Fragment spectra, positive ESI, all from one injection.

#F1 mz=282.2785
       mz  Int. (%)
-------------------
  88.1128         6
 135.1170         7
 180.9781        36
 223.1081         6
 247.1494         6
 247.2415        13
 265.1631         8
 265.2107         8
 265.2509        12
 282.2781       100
Best ion formula, uncertain: C18H36NO+. tR 2.7 min.

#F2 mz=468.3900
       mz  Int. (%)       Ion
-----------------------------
  89.0600         6
 133.0852        11
 177.1102         8
 195.1232         3
 239.1472         2
 283.1744        63 C12H27O7+ (C12H27N lost)
 451.3596        17 C24H51O7+ (NH3 lost)
 468.3873       100 C24H54NO7+ (precursor)
[M+NH4]+ of C24H50O7; a weak lead is Hexaethylene glycol monododecyl ether, CCCCCCCCCCCCOCCOCCOCCOCCOCCOCCO or something close to it. Class: Organooxygen compounds. tR 2.3 min.
Possible structures for C24H50O7 [M+NH4]+ (probability): 27% Hexaethylene glycol monododecyl ether, CCCCCCCCCCCCOCCOCCOCCOCCOCCOCCO | 4% CCCCCCCCCCC(C)OCCOCCOCCOCCOCCOCCO (in silico) | 3% CCCCCCCC(CCCC)OCCOCCOCCOCCOCCOCCO | 66% something else

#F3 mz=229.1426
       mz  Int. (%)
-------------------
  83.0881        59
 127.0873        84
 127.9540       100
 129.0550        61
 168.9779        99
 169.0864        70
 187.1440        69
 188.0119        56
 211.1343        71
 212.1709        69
Fragments with one fitting formula: 169.0864 C9H13O3+, 129.0550 C6H9O3+. tR 2.6 min.

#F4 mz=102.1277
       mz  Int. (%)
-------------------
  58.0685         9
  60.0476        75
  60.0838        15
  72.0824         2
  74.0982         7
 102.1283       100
Best ion formula, uncertain: C6H16N+. tR 2.9 min.

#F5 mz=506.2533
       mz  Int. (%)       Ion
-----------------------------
 105.0702        19   C8H9+
 119.0489         4  C8H7O+
 249.1111        15 C14H17O4+
 293.1031         4
 369.1690        14 C22H25O5+ (C8H11NO lost)
 383.1487         4
 489.2258       100 C30H33O6+ (NH3 lost)
 506.2563        11 C30H36NO6+ (precursor)
Best ion formula, uncertain: C30H36NO6+. tR 1.4 min.

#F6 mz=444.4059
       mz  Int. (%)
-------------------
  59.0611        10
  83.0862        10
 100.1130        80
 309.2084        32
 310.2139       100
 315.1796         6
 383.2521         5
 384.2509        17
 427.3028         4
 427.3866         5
Best ion formula, uncertain: C26H54NO4+. This spectrum alone may not be enough to confirm it. tR 3.2 min.

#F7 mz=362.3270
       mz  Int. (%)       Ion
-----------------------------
  57.0731         4
  71.0877         3
  85.1025         2
  95.0866         4
 109.1019         2
 253.2525        23 C17H33O+ (C3H11NO3 lost)
 271.2630         6 C17H35O2+ (C3H9NO2 lost)
 327.2894       100 C20H39O3+ (H2O + NH3 lost)
 345.3004        62 C20H41O4+ (NH3 lost)
 362.3266        14 C20H44NO4+ (precursor)
Probably MG 17:0, C20H40O4, as [M+NH4]+. tR 3.1 min.

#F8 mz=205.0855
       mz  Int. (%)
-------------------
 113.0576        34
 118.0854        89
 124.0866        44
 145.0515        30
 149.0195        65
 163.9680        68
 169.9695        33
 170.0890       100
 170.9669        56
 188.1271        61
Fragments with one fitting formula: 124.0866 C6H10N3+. tR 2.8 min.

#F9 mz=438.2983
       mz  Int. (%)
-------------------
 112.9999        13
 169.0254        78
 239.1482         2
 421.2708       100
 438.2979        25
Precursor loses NH3 to 421.2708. Candidate ion formulas, none certain: C21H45NO6P+ (100% of fragment height); C26H41NNaO3+ (100% of fragment height). Assuming C21H45NO6P+: assigned ions: 421.2708 C21H42O6P+, 169.0254 C4H10O5P+, 112.9999 CH6O4P+. tR 3.3 min.

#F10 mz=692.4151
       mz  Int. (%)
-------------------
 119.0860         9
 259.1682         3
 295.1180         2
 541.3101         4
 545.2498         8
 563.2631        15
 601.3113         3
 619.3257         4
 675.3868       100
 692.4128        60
Precursor loses NH3 to 675.3868. Fragments with one fitting formula: 119.0860 C9H11+. tR 2.6 min.

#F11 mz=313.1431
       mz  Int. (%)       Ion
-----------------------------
  65.0412         2
  91.0551        65
 121.0260         2
 149.0232       100 C8H5O3+ (C11H16O lost)
 205.0858        26 C12H13O3+ (C7H8O lost)
 212.1321         3
 239.0690         5 C15H11O3+ (C4H10O lost)
 271.9436         3
 296.1761         2
 313.1442        52 C19H21O4+ (precursor)
Likely Benzyl butyl phthalate, CCCCOC(=O)c1ccccc1C(=O)OCc1ccccc1 or a close isomer (C19H20O4, [M+H]+). Class: Benzene and substituted derivatives. A better scan would help confirm this. tR 2.4 min.
Possible structures for C19H20O4 [M+H]+ (probability): 81% Benzyl butyl phthalate, CCCCOC(=O)c1ccccc1C(=O)OCc1ccccc1 | 19% something else

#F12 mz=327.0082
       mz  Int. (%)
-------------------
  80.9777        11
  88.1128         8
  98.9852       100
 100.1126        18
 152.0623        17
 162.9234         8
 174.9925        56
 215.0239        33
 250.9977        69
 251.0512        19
Best ion formula, uncertain: C9H19Cl3O4P+. This spectrum alone may not be enough to confirm it. tR 1.1 min.

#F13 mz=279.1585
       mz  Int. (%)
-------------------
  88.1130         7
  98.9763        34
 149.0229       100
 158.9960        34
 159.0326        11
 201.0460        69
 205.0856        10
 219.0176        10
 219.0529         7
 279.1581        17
Probably not a sample metabolite as such: calcium adduct ion, CaC10H27N2O4+. tR 2.7 min.

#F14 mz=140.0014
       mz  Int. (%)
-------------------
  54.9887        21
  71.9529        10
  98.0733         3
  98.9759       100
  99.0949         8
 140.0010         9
Likely inorganic or metal-containing ion. tR 1.1 min.

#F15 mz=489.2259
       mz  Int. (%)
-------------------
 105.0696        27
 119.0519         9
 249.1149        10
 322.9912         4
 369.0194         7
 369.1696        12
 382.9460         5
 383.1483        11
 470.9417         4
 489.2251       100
Fragments with one fitting formula: 105.0696 C8H9+. tR 1.5 min.

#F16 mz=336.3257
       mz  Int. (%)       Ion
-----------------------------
  81.0722         4
  95.0868         4
 109.1012         3  C8H13+
 121.1003         3  C9H13+
 123.1169         3  C9H15+
 135.1156         3 C10H15+
 151.0955         7
 301.2894        12 C22H37+ (H2O + NH3 lost)
 319.2988        47 C22H39O+ (NH3 lost)
 336.3259       100 C22H42NO+ (precursor)
Best ion formula, uncertain: C22H42NO+. tR 3.8 min.

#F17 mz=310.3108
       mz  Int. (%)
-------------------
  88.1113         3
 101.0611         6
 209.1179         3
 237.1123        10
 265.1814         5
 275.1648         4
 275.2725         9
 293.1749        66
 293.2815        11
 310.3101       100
Best ion formula, uncertain: C20H40NO+. A better scan would help confirm this. tR 3.6 min.

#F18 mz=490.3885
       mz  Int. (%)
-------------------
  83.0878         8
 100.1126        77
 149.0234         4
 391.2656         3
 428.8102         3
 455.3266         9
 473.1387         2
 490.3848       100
Candidate ion formulas, none certain: C30H52NO4+ (51% of fragment height). The first would be C30H51NO4 as [M+H]+. Assuming C30H52NO4+: main product ions: 149.0234 C8H5O3+, 100.1126 C6H14N+. tR 2.3 min.

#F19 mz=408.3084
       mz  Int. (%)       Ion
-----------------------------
 113.1329         3
 149.0228       100 C8H5O3+
 167.0326        15 C8H7O4+
 221.1752         8 C11H25O4+ (C13H17N lost)
 250.1776        13
 261.1477         3
 266.1730         4
 279.1592        11 C16H23O4+ (C8H19N lost)
 391.2836        59 C24H39O4+ (NH3 lost)
 408.3090        14 C24H42NO4+ (precursor)
Likely formula C24H38O4 ([M+NH4]+, ion C24H42NO4+). Class: Benzene and substituted derivatives. tR 3.0 min.
Possible structures for C24H38O4 [M+NH4]+ (probability): 30% Bis(2-ethylhexyl) terephthalate, CCCCC(CC)COC(=O)c1ccc(C(=O)OCC(CC)CCCC)cc1 | 9% bis(2-ethylhexyl) benzene-1,3-dicarboxylate, CCCCC(CC)COC(=O)c1cccc(C(=O)OCC(CC)CCCC)c1 | 6% dioctyl benzene-1,4-dicarboxylate, CCCCCCCCOC(=O)c1ccc(C(=O)OCCCCCCCC)cc1 | 4% bis(6-methylheptyl) benzene-1,3-dicarboxylate, CC(C)CCCCCOC(=O)c1cccc(C(=O)OCCCCCC(C)C)c1 | 4% dioctyl benzene-1,3-dicarboxylate, CCCCCCCCOC(=O)c1cccc(C(=O)OCCCCCCCC)c1 | 47% something else

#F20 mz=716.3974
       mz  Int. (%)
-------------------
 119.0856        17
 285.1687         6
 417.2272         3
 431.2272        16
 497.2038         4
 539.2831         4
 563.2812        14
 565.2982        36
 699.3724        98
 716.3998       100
Fragments with one fitting formula: 119.0856 C9H11+. tR 4.1 min.

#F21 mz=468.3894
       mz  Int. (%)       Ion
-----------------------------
  89.0608         7
 133.0853        10
 177.1109         6
 195.1217         2
 239.1503         2
 283.1745        59 C12H27O7+ (C12H27N lost)
 451.3632        15 C24H51O7+ (NH3 lost)
 451.4531         1
 468.3884       100 C24H54NO7+ (precursor)
[M+NH4]+ of C24H50O7; a weak lead is Hexaethylene glycol monododecyl ether, CCCCCCCCCCCCOCCOCCOCCOCCOCCOCCO or something close to it. Class: Organooxygen compounds. tR 3.5 min.
Possible structures for C24H50O7 [M+NH4]+ (probability): 27% Hexaethylene glycol monododecyl ether, CCCCCCCCCCCCOCCOCCOCCOCCOCCOCCO | 4% CCCCCCCCCCC(C)OCCOCCOCCOCCOCCOCCO (in silico) | 3% CCCCCCCC(CCCC)OCCOCCOCCOCCOCCOCCO | 66% something else

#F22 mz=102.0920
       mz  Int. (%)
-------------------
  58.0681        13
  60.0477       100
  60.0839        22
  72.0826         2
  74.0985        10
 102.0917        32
Best ion formula, uncertain: C5H12NO+. tR 3.5 min.

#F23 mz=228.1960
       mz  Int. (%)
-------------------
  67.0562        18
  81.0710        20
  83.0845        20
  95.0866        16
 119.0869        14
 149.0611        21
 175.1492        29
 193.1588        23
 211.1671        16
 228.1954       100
Ion formula C13H26NO2+; adduct and structure open. A better scan would help confirm this. tR 2.3 min.

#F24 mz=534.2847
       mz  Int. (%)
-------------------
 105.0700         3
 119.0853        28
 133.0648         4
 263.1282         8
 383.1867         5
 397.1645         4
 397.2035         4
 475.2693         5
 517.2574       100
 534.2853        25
Precursor loses NH3 to 517.2574. Candidate ion formulas, none certain: C32H40NO6+ (94% of fragment height). Assuming C32H40NO6+: fragment formulas: 517.2574 C32H37O6+, 397.1645 C23H25O6+, 263.1282 C15H19O4+, 119.0853 C9H11+. tR 1.8 min.

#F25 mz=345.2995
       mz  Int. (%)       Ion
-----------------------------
  57.0731         5
  71.0883         4
  95.0865         4
 253.2527        22 C17H33O+ (C3H8O3 lost)
 262.9826         4
 271.2629         6 C17H35O2+ (C3H6O2 lost)
 327.2890       100 C20H39O3+ (H2O lost)
 328.0092         8
 328.0813        44
 345.2997        39 C20H41O4+ (precursor)
Likely formula C20H40O4 ([M+H]+, ion C20H41O4+). Class: Glycerolipids. A better scan would help confirm this. tR 3.2 min.

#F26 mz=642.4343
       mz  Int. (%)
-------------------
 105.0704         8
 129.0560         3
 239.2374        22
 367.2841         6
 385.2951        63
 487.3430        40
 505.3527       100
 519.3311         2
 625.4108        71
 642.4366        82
Fragments with one fitting formula: 105.0704 C8H9+. Candidate ion formulas, none certain: C38H60NO7+ (92% of fragment height). tR 4.6 min.

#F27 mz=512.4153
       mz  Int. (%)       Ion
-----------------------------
  89.0608         5
 133.0841        10
 177.1118         4 C8H17O4+
 184.0732         4
 185.0739         2
 186.0785         2
 221.1347         3
 327.2005        44 C14H31O8+ (C12H27N lost)
 495.3871        11 C26H55O8+ (NH3 lost)
 512.4141       100 C26H58NO8+ (precursor)
Likely formula C26H54O8 ([M+NH4]+, ion C26H58NO8+). A better scan would help confirm this. tR 2.5 min.
Possible structures for C26H54O8 [M+NH4]+ (probability): 34% Dodecylheptaglycol, CCCCCCCCCCCCOCCOCCOCCOCCOCCOCCOCCO | 66% something else

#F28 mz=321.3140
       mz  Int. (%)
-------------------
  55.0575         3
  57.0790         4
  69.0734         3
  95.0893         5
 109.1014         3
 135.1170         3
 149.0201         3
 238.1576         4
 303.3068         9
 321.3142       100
Best ion formula, uncertain: C22H41O+. A better scan would help confirm this. tR 4.5 min.

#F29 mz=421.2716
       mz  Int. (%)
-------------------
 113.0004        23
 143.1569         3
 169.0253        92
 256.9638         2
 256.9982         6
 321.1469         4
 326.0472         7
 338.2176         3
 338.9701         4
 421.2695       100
Candidate ion formulas, none certain: C21H42O6P+ (38% of fragment height). tR 3.3 min.

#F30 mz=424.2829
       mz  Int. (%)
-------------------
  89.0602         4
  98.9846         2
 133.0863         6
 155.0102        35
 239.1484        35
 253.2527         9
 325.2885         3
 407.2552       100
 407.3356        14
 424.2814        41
Precursor loses NH3 to 407.2552. Candidate ion formulas, none certain: C20H43NO6P+ (79% of fragment height); C25H39NNaO3+ (83% of fragment height). Assuming C20H43NO6P+: assigned ions: 407.2552 C20H40O6P+, 253.2527 C17H33O+, 155.0102 C3H8O5P+, 133.0863 C6H13O3+, 89.0602 C4H9O2+. tR 1.6 min.

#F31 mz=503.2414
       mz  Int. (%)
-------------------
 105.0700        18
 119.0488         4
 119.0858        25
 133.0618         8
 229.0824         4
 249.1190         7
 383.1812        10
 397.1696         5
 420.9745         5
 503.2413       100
Fragments with one fitting formula: 119.0858 C9H11+, 105.0700 C8H9+. tR 1.7 min.

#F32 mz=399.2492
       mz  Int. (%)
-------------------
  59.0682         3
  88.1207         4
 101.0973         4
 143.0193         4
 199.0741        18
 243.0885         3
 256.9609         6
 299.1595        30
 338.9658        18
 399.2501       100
Best ion formula, uncertain: C18H40O7P+. tR 2.3 min.

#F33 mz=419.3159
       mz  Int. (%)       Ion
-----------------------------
  57.0727        16
  71.0882        20
  85.1018        14  C6H13+
 127.1481        21  C9H19+
 149.0227        86 C8H5O3+
 271.1132        10
 293.1757        21 C17H25O4+ (C9H18 lost)
 336.2071         9
 338.9754        11
 419.3123       100 C26H43O4+ (precursor)
Best ion formula, uncertain: C26H43O4+. Class: Benzene and substituted derivatives. A better scan would help confirm this. tR 2.4 min.
Possible structures for C26H42O4 [M+H]+ (probability): 11% Diisononyl phthalate, CC(C)CCCCCCOC(=O)c1ccccc1C(=O)OCCCCCCC(C)C | 3% bis(4,5-dimethylheptyl) benzene-1,2-dicarboxylate, CCC(C)C(C)CCCOC(=O)c1ccccc1C(=O)OCCCC(C)C(C)CC | 86% something else

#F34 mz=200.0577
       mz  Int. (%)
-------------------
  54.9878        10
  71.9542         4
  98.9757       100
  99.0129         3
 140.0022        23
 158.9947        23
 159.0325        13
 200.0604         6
Probably not a sample metabolite as such: calcium adduct ion, CaC7H14NO3+. tR 2.3 min.

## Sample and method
Method: positive mode
Material: lipid standards
Run type: standard
Study: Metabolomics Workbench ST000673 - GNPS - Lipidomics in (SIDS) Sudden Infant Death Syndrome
